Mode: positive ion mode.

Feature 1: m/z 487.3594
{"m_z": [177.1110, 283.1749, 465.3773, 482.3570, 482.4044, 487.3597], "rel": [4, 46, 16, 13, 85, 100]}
Best ion formula, uncertain: C25H52NaO7+. RT 2.1 min.

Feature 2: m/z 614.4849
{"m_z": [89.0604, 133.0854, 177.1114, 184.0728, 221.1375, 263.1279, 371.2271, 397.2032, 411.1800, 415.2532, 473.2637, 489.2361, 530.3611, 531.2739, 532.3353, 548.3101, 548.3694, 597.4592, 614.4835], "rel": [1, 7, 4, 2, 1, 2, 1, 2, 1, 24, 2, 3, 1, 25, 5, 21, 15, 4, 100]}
Best ion formula, uncertain: C31H68NO10+. This scan alone may not settle the call. RT 2.1 min.

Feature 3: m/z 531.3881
{"m_z": [119.0851, 133.0646, 283.1745, 465.3737, 482.3614, 482.4023, 487.3589, 531.3851], "rel": [25, 5, 11, 5, 8, 28, 100, 56], "assignment": ["C9H11+", "C9H9O+", "C12H27O7+", "", "", "", "", "C27H56NaO8+ precursor"]}
C27H56NaO8+; most likely C27H56O8 as [M+Na]+. No structure assigned. Another ion of the same compound would help confirm this. RT 2.1 min.

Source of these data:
Source: Homo sapiens
Study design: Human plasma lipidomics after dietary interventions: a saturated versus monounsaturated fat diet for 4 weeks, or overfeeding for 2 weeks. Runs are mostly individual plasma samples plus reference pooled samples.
Material: plasma
Project: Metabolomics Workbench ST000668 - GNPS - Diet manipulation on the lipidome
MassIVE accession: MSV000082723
